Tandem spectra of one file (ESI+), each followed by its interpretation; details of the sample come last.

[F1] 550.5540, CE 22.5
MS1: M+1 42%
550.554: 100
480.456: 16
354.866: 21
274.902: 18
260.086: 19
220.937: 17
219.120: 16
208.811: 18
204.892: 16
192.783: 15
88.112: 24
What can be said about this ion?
Tentative composition C36H72NO2+. This ion alone may not settle the call. It comes off at 10.1 min.

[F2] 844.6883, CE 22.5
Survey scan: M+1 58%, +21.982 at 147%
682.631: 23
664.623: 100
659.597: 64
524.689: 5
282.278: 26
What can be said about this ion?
Likely the lipid HexCer 42:1;O4 (C48H93NO10, [M+H]+). It comes off at 10.1 min.
Fragment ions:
  282.278: C18H36NO+
  664.623: C42H82NO4+
  682.631: C42H84NO5+

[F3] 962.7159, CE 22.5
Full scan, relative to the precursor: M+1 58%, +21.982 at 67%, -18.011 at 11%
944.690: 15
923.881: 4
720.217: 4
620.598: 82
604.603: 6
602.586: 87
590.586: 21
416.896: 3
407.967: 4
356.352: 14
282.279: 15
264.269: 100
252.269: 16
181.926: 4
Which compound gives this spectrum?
Likely the lipid Hex2Cer 40:1;O3 (C52H99NO14, [M+H]+). It comes off at 10.2 min.
Fragment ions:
  252.269: C17H34N+
  264.269: C18H34N+
  282.279: C18H36NO+
  356.352: C22H46NO2+
  590.586: C39H76NO2+
  602.586: C40H76NO2+
  604.603: C40H78NO2+
  620.598: C40H78NO3+

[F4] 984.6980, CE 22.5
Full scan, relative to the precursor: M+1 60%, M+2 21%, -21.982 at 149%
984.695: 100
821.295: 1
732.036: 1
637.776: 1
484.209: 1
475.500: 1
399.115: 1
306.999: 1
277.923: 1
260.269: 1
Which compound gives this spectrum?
Tentative composition C52H99NNaO14+. This ion alone may not settle the call. It comes off at 10.2 min.

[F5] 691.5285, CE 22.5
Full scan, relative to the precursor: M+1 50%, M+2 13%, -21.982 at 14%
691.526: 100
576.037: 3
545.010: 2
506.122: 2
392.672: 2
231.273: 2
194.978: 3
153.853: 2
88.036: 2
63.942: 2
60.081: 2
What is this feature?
Ion formula C43H72NaO5+; adduct and structure open. This ion alone may not settle the call. It comes off at 10.2 min.

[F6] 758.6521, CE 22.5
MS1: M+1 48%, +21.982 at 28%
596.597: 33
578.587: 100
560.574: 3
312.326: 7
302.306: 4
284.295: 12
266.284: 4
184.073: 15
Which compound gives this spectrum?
Likely the lipid HexCer 38:0;O2 (C44H87NO8, [M+H]+). It comes off at 10.2 min.
Fragment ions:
  184.073: C9H12O4+•
  266.284: C18H36N+
  284.295: C18H38NO+
  302.306: C18H40NO2+
  312.326: C20H42NO+
  578.587: C38H76NO2+
  596.597: C38H78NO3+

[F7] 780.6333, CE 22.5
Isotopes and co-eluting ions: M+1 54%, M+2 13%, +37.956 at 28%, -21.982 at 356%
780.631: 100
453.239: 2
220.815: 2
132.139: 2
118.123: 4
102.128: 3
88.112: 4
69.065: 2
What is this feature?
Likely the lipid HexCer 38:0;O2 (C44H87NO8, [M+Na]+). This ion alone may not settle the call. It comes off at 10.2 min.
Fragment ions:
  88.112: C5H14N+
  102.128: C6H16N+
  118.123: C6H16NO+
  132.139: C7H18NO+
  780.631: precursor

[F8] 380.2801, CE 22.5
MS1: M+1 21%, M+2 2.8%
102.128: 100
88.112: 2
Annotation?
Tentative composition C22H38NO4+. It comes off at 10.2 min.
Fragment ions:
  102.128: C6H16N+

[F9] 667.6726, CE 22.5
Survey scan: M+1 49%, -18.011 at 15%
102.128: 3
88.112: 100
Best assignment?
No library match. Tentative formulas, best first: C42H87N2O3+ (58% of fragment height). Top candidate: [M+H]+ of C42H86N2O3. Small ions: 88.112 C5H14N+. It comes off at 10.2 min.

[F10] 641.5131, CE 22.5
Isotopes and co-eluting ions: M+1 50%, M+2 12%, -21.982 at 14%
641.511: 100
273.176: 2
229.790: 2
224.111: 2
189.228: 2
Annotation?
Ion formula C39H70NaO5+; adduct and structure open. This ion alone may not settle the call. It comes off at 10.2 min.

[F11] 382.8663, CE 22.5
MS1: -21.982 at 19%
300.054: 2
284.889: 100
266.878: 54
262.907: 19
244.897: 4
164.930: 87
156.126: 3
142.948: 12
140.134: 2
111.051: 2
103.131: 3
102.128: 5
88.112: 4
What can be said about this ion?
Likely inorganic or metal-containing ion. It comes off at 10.3 min.

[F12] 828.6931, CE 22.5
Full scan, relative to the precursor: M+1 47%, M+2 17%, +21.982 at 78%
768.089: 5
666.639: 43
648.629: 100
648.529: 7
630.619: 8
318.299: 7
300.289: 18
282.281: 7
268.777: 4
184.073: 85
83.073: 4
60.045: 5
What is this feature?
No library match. No formula scored well. Losses from the precursor: C6H10O5 to 666.639, C6H12O6 to 648.629. It comes off at 10.3 min.

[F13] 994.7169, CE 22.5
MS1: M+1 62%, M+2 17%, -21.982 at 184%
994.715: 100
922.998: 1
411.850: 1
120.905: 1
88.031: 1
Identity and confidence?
Ion formula C54H101NNaO13+; adduct and structure open. This ion alone may not settle the call. It comes off at 10.3 min.

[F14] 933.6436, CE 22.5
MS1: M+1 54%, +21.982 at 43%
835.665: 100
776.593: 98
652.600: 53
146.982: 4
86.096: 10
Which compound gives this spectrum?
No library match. No formula scored well. Losses from the precursor: H3PO4 to 835.665. Small ions: 86.096 C5H12N+. It comes off at 10.3 min.

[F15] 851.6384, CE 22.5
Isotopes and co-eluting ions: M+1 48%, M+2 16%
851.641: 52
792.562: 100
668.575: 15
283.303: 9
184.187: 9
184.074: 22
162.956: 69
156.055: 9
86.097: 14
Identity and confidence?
A weak lead: SM 42:2;O2, C47H93N2O6P, [M+K]+. This ion alone may not settle the call. It comes off at 10.4 min.
Fragment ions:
  86.097: C5H12N+
  162.956: C2H5KO4P+
  792.562: C44H84KNO6P+ (loss of C3H9N)
  851.641: precursor

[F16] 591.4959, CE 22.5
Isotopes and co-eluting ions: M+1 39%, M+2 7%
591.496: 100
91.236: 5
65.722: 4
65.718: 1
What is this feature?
Ion formula C35H68NaO5+; adduct and structure open. This ion alone may not settle the call. It comes off at 10.4 min.

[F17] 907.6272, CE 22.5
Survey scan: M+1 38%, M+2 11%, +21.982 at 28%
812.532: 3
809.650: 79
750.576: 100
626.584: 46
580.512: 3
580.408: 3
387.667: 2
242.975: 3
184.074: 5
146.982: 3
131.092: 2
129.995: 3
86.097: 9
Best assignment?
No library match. No formula scored well. Losses from the precursor: H3PO4 to 809.650. Small ions: 86.097 C5H12N+. It comes off at 10.4 min.

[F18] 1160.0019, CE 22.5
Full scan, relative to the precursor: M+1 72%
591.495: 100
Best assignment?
Ion formula C70H136NaO10+; adduct and structure open. This ion alone may not settle the call. Much of the strong signal is not assigned to this ion. It comes off at 10.4 min.

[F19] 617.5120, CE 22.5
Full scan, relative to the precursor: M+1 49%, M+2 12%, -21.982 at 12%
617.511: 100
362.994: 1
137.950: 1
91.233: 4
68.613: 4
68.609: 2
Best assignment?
Ion formula C37H70NaO5+; adduct and structure open. This ion alone may not settle the call. It comes off at 10.4 min.

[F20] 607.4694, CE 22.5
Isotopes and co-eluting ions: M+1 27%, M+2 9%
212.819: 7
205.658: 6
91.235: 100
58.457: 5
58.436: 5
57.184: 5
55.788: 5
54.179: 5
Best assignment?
Ion formula C35H68KO5+; adduct and structure open. This ion alone may not settle the call. Much of the strong signal is not assigned to this ion. It comes off at 10.4 min.

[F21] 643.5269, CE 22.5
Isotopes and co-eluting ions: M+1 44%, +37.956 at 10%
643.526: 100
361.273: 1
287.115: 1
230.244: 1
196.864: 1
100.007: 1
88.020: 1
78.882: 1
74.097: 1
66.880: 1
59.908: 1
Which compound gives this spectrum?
Ion formula C39H72NaO5+; adduct and structure open. This ion alone may not settle the call. It comes off at 10.5 min.

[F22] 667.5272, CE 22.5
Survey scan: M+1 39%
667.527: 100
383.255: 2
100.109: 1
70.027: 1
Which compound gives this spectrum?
Ion formula C41H72NaO5+; adduct and structure open. This ion alone may not settle the call. It comes off at 10.5 min.

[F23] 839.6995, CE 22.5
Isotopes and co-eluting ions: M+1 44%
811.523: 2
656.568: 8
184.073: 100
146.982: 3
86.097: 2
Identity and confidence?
Likely formula C49H95N2O6P ([M+H]+, ion C49H96N2O6P+). It comes off at 10.5 min.
Fragment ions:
  184.073: C5H15NO4P+

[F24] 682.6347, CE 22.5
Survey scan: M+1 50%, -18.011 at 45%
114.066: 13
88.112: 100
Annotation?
Tentative composition C42H84NO5+. It comes off at 10.5 min.
Fragment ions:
  88.112: C5H14N+

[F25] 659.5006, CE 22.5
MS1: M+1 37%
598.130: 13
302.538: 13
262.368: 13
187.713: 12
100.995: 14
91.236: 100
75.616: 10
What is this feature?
Ion formula C39H72KO5+; adduct and structure open. This ion alone may not settle the call. Much of the strong signal is not assigned to this ion. It comes off at 10.5 min.

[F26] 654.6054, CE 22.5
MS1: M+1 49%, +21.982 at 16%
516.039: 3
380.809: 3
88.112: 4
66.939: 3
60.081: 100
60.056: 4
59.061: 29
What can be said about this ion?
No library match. Tentative formulas, best first: C41H76N5O+ (79% of fragment height). Small ions: 60.081 C3H10N+, 59.061 C2H7N2+. It comes off at 10.5 min.

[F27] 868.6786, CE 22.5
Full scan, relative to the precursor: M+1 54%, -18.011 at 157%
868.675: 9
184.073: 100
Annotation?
Likely the lipid PC 42:3 (C50H94NO8P, [M+H]+). It comes off at 10.5 min.
Fragment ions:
  184.073: C5H15NO4P+
  868.675: precursor

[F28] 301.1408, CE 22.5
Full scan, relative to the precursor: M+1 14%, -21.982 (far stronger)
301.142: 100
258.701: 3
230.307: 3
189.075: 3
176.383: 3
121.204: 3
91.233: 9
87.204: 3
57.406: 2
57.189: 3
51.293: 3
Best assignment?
Ion formula C16H22NaO4+; adduct and structure open. This ion alone may not settle the call. It comes off at 10.5 min.

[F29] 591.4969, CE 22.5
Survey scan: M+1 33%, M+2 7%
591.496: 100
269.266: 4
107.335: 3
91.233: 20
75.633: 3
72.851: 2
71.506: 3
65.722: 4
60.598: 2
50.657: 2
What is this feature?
Ion formula C35H68NaO5+; adduct and structure open. This ion alone may not settle the call. It comes off at 10.5 min.

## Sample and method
Sample origin: Homo sapiens
MS platform: Thermo Q Exactive Orbitrap
Study design: Monophasic lipid extraction was characterised in HepG2 cancer cells. Cells were treated with a desaturase inhibitor for 24 h and compared with untreated controls to see changes in lipid families.
This injection: time: 24 h; strain: HepG2; material: HepG2 cells; method: Reversed phase; Acquity CSH C18 (100 x 2.1mm, 1.7um); treatment: desaturase inhibitor
Dataset: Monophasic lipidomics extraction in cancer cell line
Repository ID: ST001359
